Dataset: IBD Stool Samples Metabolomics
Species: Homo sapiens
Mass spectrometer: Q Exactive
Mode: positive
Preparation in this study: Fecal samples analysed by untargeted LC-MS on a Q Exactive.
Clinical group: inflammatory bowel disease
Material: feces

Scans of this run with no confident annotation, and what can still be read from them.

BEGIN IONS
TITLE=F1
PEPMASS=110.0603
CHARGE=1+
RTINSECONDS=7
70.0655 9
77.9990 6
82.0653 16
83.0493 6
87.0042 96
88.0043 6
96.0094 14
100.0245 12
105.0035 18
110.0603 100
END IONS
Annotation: Best ion formula, uncertain: C6H8NO+. This scan alone may not settle the call. Much of the strong signal is not assigned to this ion.

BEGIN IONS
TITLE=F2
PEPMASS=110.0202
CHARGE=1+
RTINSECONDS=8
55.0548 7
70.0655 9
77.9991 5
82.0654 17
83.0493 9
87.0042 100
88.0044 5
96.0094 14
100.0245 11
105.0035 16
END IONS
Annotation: Likely magnesium adduct ion: MgC2H4N3O+. (p = 0.91)

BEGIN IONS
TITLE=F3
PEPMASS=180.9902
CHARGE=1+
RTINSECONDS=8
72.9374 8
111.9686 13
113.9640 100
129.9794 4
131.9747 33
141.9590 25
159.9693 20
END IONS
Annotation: Reads as inorganic or metal-containing ion. (p = 0.80)

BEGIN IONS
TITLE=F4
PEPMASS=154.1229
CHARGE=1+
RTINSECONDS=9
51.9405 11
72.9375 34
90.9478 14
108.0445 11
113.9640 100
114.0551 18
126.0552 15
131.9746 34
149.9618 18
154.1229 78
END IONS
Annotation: Best ion formula, uncertain: C9H16NO+. This scan alone may not settle the call. Much of the strong signal is not assigned to this ion.

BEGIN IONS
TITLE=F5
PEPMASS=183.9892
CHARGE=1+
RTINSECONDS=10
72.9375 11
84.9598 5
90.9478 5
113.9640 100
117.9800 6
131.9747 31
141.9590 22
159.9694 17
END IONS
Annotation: Reads as inorganic or metal-containing ion. (p = 0.80)

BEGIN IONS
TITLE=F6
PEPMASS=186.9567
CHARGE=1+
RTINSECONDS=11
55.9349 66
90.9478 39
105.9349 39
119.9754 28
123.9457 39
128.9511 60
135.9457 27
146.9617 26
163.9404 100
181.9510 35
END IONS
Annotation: Reads as inorganic or metal-containing ion. (p = 0.80)

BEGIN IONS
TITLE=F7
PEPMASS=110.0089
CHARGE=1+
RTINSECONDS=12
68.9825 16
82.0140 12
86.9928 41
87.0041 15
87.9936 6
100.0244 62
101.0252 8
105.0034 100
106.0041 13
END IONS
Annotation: Likely magnesium adduct ion: MgC3H4NO2+. (p = 0.96)

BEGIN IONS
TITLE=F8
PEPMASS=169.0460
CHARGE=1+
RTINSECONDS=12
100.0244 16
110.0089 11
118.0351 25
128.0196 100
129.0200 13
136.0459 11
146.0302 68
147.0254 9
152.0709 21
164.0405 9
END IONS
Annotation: Likely magnesium adduct ion: MgC5H9N2O3+. This scan alone may not settle the call. (p = 0.91)

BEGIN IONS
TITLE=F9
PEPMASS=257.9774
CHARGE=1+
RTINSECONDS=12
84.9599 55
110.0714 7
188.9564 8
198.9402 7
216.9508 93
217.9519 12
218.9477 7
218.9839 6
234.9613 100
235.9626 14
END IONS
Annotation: Reads as inorganic or metal-containing ion. (p = 0.80)

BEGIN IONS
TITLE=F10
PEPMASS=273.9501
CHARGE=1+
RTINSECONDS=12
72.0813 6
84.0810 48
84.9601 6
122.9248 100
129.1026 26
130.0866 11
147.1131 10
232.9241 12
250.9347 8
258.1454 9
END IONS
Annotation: Reads as inorganic or metal-containing ion. This scan alone may not settle the call. (p = 0.78)

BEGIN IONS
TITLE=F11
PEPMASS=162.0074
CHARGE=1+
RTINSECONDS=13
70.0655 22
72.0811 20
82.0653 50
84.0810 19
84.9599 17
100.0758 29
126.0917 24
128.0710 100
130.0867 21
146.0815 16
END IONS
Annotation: Reads as inorganic or metal-containing ion. This scan alone may not settle the call. (p = 0.78)

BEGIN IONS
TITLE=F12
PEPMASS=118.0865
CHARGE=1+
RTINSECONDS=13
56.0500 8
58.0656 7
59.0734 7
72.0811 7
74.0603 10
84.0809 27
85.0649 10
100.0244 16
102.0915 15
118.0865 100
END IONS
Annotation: The ion is C5H12NO2+.

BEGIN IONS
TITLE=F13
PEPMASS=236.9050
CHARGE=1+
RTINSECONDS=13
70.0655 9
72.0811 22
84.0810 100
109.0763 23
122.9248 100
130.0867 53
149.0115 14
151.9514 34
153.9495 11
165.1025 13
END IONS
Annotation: No annotation.

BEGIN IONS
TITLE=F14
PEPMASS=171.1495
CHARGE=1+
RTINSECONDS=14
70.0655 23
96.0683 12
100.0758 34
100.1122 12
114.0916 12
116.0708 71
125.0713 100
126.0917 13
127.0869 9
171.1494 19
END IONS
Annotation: The ion is C9H19N2O+.

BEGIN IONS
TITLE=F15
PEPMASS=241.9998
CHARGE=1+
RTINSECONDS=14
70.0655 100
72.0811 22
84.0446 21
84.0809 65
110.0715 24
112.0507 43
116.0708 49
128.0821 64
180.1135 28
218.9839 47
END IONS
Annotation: Reads as inorganic or metal-containing ion. This scan alone may not settle the call. (p = 0.78)

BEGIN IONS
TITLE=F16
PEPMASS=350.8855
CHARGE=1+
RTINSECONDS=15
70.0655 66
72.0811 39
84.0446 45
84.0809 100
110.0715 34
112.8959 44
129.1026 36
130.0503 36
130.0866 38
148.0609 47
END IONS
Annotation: Reads as inorganic or metal-containing ion. This scan alone may not settle the call. (p = 0.78)

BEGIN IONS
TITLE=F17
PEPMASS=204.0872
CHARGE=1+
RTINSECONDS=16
70.0655 23 C4H8N+
84.0446 46 C4H6NO+
84.0809 26 C5H10N+
114.0552 29 C5H8NO2+
116.0708 20 C5H10NO2+
130.0503 41 C5H8NO3+
138.0554 20 C7H8NO2+
142.0502 36 C6H8NO3+
186.0766 100 C8H12NO4+
204.0871 29 precursor
END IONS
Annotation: Likely formula C8H13NO5 ([M+H]+, ion C8H14NO5+). Class: Carboxylic acids and derivatives. (p = 0.83)

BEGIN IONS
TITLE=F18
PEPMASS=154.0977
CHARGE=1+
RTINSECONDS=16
95.0605 100 C5H7N2+ from *CCc1c[nH]cn1
96.0638 5
110.0715 9 C5H8N3+
112.0871 29 C5H10N3+
113.9639 5
136.0873 24 C7H10N3+
154.0977 41 precursor
END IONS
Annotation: [M+H]+ of C7H11N3O, probably N-Acetylhistamine, CC(=O)NCCc1c[nH]cn1. (p = 0.87).
Ranked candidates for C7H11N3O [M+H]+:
N-Acetylhistamine, CC(=O)NCCc1c[nH]cn1, p=87%
other, p=13%

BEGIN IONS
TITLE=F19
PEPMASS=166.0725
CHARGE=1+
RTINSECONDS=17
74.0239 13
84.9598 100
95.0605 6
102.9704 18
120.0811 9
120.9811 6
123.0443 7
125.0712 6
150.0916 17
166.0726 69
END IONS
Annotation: Best ion formula, uncertain: C6H8N5O+. This scan alone may not settle the call. Much of the strong signal is not assigned to this ion.

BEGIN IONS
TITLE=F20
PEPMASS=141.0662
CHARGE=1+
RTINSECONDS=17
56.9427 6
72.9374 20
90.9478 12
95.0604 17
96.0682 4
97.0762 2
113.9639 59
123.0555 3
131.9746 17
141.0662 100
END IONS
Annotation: Best ion formula, uncertain: C6H9N2O2+.

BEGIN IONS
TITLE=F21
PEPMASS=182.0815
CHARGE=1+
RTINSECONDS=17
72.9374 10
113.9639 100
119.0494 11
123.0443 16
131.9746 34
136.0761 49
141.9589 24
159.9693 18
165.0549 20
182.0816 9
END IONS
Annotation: The ion is C9H12NO3+. Much of the strong signal is not assigned to this ion.

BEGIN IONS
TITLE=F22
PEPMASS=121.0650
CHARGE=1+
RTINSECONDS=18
56.0500 7
72.0811 5
74.0603 15
79.0181 5 C5H3O+
91.0543 21 C7H7+
93.0700 36 C7H9+
95.0492 12 C6H7O+
102.0551 4
103.0544 26 C8H7+
121.0650 100 precursor
END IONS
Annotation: The ion is C8H9O+. This scan alone may not settle the call. (p = 0.98)

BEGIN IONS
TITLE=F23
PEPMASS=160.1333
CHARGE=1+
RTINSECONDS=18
55.0548 7 C4H7+
60.0812 26 C3H10N+
86.0966 30 C5H12N+
101.0599 36 C5H9O2+
113.9640 10
116.0531 54
120.0117 25
142.1230 15 C8H16NO+
145.0321 6
160.1334 100 precursor
END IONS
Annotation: The ion is C8H18NO2+. This scan alone may not settle the call. (p = 0.97)

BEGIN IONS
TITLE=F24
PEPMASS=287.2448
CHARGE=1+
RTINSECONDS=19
70.0655 60 C4H8N+
100.0758 49 C5H10NO+
116.0709 37 C5H10NO2+
145.1339 100 C7H17N2O+
171.1494 41 C9H19N2O+
175.0870 38
217.0974 47
235.1079 30
253.1183 30
271.1291 71
END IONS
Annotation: [M+H]+ of C14H30N4O2; best candidate, uncertain: N1,N12-Diacetylspermine, CC(=O)NCCCNCCCCNCCCNC(C)=O. Class: Carboximidic acids and derivatives. This scan alone may not settle the call. (p = 0.67).
Ranked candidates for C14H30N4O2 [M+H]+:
N1,N12-Diacetylspermine, CC(=O)NCCCNCCCCNCCCNC(C)=O, p=67%
other, p=33%

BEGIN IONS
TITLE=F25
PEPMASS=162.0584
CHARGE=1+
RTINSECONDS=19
73.0110 5 C3H5S+
74.0062 11 C2H4NS+
116.0531 100 C5H10NS+
117.0563 6
120.0117 46 C3H6NO2S+
145.0321 11 C6H9O2S+
162.0585 71 precursor
END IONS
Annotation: [M+H]+ of C6H11NO2S; best candidate, uncertain: S-allyl-L-cysteine, C=CCSCC(N)C(=O)O. (p = 0.58).
Ranked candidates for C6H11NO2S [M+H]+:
S-allyl-L-cysteine, C=CCSCC(N)C(=O)O, p=58%
6-methylthiomorpholine-3-carboxylic acid, CC1CNC(C(=O)O)CS1, p=5%
5-methylthiomorpholine-3-carboxylic acid, CC1CSCC(C(=O)O)N1, p=3%
other, p=34%

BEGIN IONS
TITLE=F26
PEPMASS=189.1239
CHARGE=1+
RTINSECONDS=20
72.0811 63 C4H10N+
84.0446 27 C4H6NO+
100.0758 12 C5H10NO+
102.0551 18 C4H8NO2+
118.0865 67 C5H12NO2+
130.0503 100 C5H8NO3+
143.1183 19 C7H15N2O+
144.1023 7 C7H14NO2+
148.0608 17
189.1239 7 precursor
END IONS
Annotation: Likely formula C8H16N2O3 ([M+H]+, ion C8H17N2O3+). (p = 0.76)

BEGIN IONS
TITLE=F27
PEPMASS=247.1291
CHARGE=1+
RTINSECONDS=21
72.0811 52 C4H10N+
84.0446 43 C4H6NO+
86.0966 38 C5H12N+
102.0551 10 C4H8NO2+
118.0865 53 C5H12NO2+
183.1133 100 C9H15N2O2+
184.1167 12
211.1082 7 C10H15N2O3+
229.1185 54 C10H17N2O4+
230.1221 6
END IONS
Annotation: Tentatively H-glu-val-oh, CC(C)C(NC(=O)C(N)CCC(=O)O)C(=O)O or a related isomer (C10H18N2O5, [M+H]+). Class: Carboxylic acids and derivatives. (p = 0.64).
Ranked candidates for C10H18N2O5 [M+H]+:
H-glu-val-oh, CC(C)C(NC(=O)C(N)CCC(=O)O)C(=O)O, p=64%
gamma-glutamylvaline, CC(C)C(NC(=O)CCC(N)C(=O)O)C(=O)O, p=4%
other, p=32%

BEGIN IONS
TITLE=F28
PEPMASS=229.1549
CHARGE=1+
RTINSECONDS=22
58.0656 2 C3H8N+
60.0812 3 C3H10N+
70.0655 8 C4H8N+
72.0810 2 C4H10N+
100.0758 13 C5H10NO+
114.0916 2 C6H12NO+
124.0760 2 C7H10NO+
142.0866 14 C7H12NO2+
183.1133 2 C9H15N2O2+
229.1549 100 precursor
END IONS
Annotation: [M]+ of C11H21N2O3; best candidate, uncertain: Tmap, CC(C(=O)N1CCCC1C(=O)[O-])[N+](C)(C)C. Class: Carboxylic acids and derivatives. (p = 0.67).
Ranked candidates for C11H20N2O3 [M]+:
Tmap, CC(C(=O)N1CCCC1C(=O)[O-])[N+](C)(C)C, p=67%
other, p=33%

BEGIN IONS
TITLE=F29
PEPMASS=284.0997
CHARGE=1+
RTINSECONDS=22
70.0655 6 C4H8N+
121.0651 100
122.0684 12
138.0918 38 C8H12NO+
139.0950 6
152.0570 44 C5H6N5O+
END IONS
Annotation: Likely formula C10H13N5O5 ([M+H]+, ion C10H14N5O5+). This scan alone may not settle the call. (p = 0.85).
Ranked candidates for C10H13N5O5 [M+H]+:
Guanosine, Nc1nc2c(ncn2C2OC(CO)C(O)C2O)c(=O)[nH]1, p=7%
O=c1[nH]c(NC2OCC(O)C(O)C2O)nc2nc[nH]c12, p=3%
other, p=90%

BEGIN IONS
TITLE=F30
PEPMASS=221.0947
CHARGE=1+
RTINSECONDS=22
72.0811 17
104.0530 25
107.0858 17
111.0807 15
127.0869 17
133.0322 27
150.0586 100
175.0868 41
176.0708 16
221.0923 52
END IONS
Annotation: Small ions: 127.0869 C6H11N2O+, 111.0807 C7H11O+, 107.0858 C8H11+, 72.0811 C4H10N+.

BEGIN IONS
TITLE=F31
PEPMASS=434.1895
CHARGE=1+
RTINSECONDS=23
70.0655 10 C4H8N+
72.0812 23 C4H10N+
127.0870 17 C6H11N2O+
169.0975 43 C8H13N2O2+
201.0699 26
240.1709 6 C12H22N3O2+
257.1979 6 C12H25N4O2+
323.1576 11 C12H27N4O2S2+
416.1787 7 C17H30N5O3S2+
434.1895 100 precursor
END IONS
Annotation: Likely formula C17H31N5O4S2 ([M+H]+, ion C17H32N5O4S2+). Class: Carboxylic acids and derivatives. (p = 0.87)

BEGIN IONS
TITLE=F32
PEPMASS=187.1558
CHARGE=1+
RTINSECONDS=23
72.0811 66 C4H10N+
84.0446 59 C4H6NO+
86.0966 100 C5H12N+
100.0758 34 C5H10NO+
127.1233 20 C7H15N2+
128.1074 50 C7H14NO+
142.1231 38
170.0815 88
170.1290 36 C8H16N3O+
187.1559 53 precursor
END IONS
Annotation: Tentatively C3:0 Agmatine, CCC(=O)NCCCCNC(=N)N or a related isomer (C8H18N4O, [M+H]+). (p = 0.59).
Ranked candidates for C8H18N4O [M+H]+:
C3:0 Agmatine, CCC(=O)NCCCCNC(=N)N, p=34%
other, p=66%

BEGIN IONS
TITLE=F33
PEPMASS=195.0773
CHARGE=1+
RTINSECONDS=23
84.0809 21
87.0441 45 C4H7O2+
89.0598 91
121.0651 56 C8H9O+
125.0713 100 C6H9N2O+
133.0863 21
153.0661 23 C7H9N2O2+
172.9779 21
178.0865 28
195.0770 53 precursor
END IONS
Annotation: Best ion formula, uncertain: C9H11N2O3+. This scan alone may not settle the call. (p = 0.58)

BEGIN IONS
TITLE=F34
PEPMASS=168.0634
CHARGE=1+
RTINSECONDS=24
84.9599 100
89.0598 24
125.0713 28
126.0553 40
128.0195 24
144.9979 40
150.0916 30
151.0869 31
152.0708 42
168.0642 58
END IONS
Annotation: The ion is C6H11NNaO3+. Another ion of the same compound would help confirm this. Much of the strong signal is not assigned to this ion.
